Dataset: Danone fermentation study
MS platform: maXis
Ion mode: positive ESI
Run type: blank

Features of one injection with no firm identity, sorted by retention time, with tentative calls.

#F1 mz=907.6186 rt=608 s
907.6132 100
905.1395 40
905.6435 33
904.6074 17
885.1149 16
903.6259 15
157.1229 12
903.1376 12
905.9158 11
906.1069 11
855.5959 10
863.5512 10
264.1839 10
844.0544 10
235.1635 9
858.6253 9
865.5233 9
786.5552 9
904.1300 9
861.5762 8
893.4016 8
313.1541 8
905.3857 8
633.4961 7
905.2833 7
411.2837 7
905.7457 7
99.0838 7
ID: Losses from the precursor: C2H6O to 861.5762. By mass alone: 157.1229 C9H17O2+.

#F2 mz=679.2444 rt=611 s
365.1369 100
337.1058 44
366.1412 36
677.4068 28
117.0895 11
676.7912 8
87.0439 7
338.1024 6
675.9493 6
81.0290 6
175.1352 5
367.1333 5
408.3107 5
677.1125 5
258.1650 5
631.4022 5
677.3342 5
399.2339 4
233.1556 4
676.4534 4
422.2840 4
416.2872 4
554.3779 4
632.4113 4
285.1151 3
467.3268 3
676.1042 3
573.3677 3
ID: Best ion formula, uncertain: C35H35N8O5S+.
Chance of each structure for C35H34N8O5S [M+H]+: 21% [C-]#[N+]C(=Cc1cc2c(s1)-c1ccc(N(C)CCOC(=O)NCc3ccc(COc4nc(N)nc5nc[nH]c45)cc3)cc1C2(C)C)C(=O)OC | 12% COC(=O)C(C#N)=Cc1cc2c(s1)-c1ccc(N(C)CCOC(=O)NCc3ccc(COc4nc(N)nc5nc[nH]c45)cc3)cc1C2(C)C | 67% none of these
Annotated peaks: 87.0439 = C4H7O2+

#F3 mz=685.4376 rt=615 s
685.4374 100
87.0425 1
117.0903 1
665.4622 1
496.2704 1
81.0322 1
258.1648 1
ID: Best ion formula, uncertain: C42H63NaO4P+. This ion alone may not settle the call.

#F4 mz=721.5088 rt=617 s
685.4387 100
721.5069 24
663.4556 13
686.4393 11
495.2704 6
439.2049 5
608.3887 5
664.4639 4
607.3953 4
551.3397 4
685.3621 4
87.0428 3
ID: Best ion formula, uncertain: C44H70N2O4P+. This ion alone may not settle the call. Much of the strong signal is not assigned to this ion.

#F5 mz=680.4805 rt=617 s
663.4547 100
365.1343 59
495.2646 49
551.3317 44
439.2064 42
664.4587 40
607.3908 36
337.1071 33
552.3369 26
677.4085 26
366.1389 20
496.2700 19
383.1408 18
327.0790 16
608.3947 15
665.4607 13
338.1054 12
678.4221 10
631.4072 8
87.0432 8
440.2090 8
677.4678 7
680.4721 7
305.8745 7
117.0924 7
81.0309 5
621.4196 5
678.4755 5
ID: [M+NH4]+ of C42H63O4P, probably Tris(2,4-di-tert-butylphenyl)phosphate, CC(C)(C)c1ccc(OP(=O)(Oc2ccc(C(C)(C)C)cc2C(C)(C)C)Oc2ccc(C(C)(C)C)cc2C(C)(C)C)c(C(C)(C)C)c1.
Chance of each structure for C42H63O4P [M+NH4]+: 79% Tris(2,4-di-tert-butylphenyl)phosphate, CC(C)(C)c1ccc(OP(=O)(Oc2ccc(C(C)(C)C)cc2C(C)(C)C)Oc2ccc(C(C)(C)C)cc2C(C)(C)C)c(C(C)(C)C)c1 | 21% none of these
Annotated peaks: 680.4721 = C42H67NO4P+ precursor | 663.4547 = C42H64O4P+ (NH3 lost) | 607.3908 = C38H56O4P+ (C4H11N lost) | 552.3369 = C34H49O4P+• | 495.2646 = C30H40O4P+ (C12H27N lost) | 383.1408 = C22H24O4P+ | 338.1054 = C20H19O3P+•

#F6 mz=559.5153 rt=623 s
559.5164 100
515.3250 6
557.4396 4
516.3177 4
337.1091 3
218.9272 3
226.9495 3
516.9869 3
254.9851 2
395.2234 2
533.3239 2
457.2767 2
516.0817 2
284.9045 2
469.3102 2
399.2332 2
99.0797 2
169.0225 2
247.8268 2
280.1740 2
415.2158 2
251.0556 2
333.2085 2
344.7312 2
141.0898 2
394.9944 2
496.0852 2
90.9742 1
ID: The ion is C34H68N2NaO2+. This ion alone may not settle the call.

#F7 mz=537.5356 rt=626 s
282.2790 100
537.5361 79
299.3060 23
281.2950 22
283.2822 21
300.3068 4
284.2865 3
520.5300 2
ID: [M+H]+ of C34H68N2O2; a weak lead is N-[2-(hexadecanoylamino)ethyl]hexadecanamide, CCCCCCCCCCCCCCCC(=O)NCCNC(=O)CCCCCCCCCCCCCCC or something close to it.
Chance of each structure for C34H68N2O2 [M+H]+: 68% N-[2-(hexadecanoylamino)ethyl]hexadecanamide, CCCCCCCCCCCCCCCC(=O)NCCNC(=O)CCCCCCCCCCCCCCC | 32% none of these
Annotated peaks: 537.5361 = C34H69N2O2+ precursor | 299.3060 = C18H39N2O+ | 282.2790 = C18H36NO+ | 281.2950 = C18H37N2+

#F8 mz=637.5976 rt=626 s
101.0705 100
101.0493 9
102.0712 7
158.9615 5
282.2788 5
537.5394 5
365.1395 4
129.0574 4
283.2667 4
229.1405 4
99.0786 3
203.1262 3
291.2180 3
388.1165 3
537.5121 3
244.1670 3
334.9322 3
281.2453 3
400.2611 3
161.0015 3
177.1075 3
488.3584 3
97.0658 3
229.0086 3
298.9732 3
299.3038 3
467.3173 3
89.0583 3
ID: Likely inorganic or metal-containing ion. A better scan would help confirm this.

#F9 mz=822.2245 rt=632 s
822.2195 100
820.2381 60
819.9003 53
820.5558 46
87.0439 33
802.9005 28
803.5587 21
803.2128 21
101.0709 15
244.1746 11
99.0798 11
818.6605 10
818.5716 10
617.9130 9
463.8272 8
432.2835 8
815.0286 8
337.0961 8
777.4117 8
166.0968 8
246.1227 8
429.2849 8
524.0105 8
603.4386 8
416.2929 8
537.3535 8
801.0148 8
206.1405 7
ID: By mass alone: 166.0968 C8H12N3O+, 101.0709 C4H9N2O+, 87.0439 C4H7O2+.

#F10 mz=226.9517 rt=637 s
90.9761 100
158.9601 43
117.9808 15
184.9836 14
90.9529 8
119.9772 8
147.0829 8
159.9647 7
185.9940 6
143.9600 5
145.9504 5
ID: Likely inorganic or metal-containing ion.

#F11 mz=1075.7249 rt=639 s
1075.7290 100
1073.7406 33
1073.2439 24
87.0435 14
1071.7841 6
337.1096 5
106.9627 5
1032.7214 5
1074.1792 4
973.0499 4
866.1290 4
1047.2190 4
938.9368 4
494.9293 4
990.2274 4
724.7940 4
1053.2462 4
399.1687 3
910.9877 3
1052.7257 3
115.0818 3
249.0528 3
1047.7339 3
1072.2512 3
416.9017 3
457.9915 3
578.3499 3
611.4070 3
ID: Losses from the precursor: HNCO to 1032.7214. By mass alone: 87.0435 C4H7O2+.

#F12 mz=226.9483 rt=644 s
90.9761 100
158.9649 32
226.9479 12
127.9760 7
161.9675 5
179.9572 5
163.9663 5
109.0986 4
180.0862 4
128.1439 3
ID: Likely inorganic or metal-containing ion. A better scan would help confirm this.

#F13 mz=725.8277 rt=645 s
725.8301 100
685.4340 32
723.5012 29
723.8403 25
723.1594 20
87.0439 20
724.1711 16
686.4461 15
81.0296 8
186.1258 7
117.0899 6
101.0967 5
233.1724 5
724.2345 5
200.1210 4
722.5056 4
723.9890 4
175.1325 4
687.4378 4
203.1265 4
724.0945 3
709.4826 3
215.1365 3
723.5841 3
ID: By mass alone: 101.0967 C6H13O+, 87.0439 C4H7O2+.

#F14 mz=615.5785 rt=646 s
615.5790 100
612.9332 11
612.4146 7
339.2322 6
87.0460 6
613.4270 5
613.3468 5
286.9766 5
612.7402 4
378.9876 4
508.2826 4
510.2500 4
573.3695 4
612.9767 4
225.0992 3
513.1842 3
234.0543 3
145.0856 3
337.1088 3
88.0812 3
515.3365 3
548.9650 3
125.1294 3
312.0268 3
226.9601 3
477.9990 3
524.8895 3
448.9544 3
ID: Best ion formula, uncertain: C38H76N2NaO2+. This ion alone may not settle the call.

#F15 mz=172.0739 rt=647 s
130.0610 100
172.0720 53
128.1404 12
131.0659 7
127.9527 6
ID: Best ion formula, uncertain: C9H11NNaO+. A better scan would help confirm this. Much of the strong signal is not assigned to this ion.

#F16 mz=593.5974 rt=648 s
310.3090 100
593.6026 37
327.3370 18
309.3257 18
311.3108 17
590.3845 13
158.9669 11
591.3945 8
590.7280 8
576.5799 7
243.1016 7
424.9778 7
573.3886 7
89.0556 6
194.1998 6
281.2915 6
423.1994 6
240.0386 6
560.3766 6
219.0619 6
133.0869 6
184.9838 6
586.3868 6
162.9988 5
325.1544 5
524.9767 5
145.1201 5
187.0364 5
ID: [M+H]+ of C38H76N2O2; a weak lead is CCCCCCCCCCCCCCCCCC(=O)NCCNC(=O)CCCCCCCCCCCCCCCCC or something close to it. Class: Fatty Acyls.
Chance of each structure for C38H76N2O2 [M+H]+: 68% CCCCCCCCCCCCCCCCCC(=O)NCCNC(=O)CCCCCCCCCCCCCCCCC | 5% CC(C)CCCCCCCCCCCCCCC(=O)NCCNC(=O)CCCCCCCCCCCCCCC(C)C | 27% none of these
Annotated peaks: 593.6026 = C38H77N2O2+ precursor | 327.3370 = C20H43N2O+ | 310.3090 = C20H40NO+ | 309.3257 = C20H41N2+

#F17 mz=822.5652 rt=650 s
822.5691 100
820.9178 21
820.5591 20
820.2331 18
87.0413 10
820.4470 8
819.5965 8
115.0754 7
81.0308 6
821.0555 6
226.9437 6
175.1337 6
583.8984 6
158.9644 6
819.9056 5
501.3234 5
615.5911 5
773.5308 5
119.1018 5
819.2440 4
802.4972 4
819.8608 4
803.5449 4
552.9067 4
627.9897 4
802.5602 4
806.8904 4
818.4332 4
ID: Losses from the precursor: HF to 802.5602. By mass alone: 115.0754 C6H11O2+.

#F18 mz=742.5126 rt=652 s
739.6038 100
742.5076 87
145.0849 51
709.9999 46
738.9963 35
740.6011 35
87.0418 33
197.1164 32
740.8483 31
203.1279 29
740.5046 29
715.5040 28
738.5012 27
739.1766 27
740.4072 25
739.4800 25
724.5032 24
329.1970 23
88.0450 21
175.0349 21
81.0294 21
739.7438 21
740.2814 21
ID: Losses from the precursor: H2O to 724.5032, HCN to 715.5040.

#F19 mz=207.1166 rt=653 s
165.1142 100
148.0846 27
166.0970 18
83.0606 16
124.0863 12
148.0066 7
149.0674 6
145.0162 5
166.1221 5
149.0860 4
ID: Unassigned.
